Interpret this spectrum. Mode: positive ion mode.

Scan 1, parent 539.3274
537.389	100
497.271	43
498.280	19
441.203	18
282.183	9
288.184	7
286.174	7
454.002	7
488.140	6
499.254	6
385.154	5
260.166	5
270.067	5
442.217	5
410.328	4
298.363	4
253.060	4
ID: Tentative composition C31H49NaO4P+. Another ion of the same compound would help confirm this. Some main peaks are unassigned, so the spectrum may be mixed. tR 7.4 min.

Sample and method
Organism: Pseudomonas aeruginosa
Mass spectrometer: microTOF LC
Run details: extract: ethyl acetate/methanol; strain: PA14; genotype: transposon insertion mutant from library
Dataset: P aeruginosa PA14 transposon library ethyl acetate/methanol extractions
Keywords: proteomics
Accession: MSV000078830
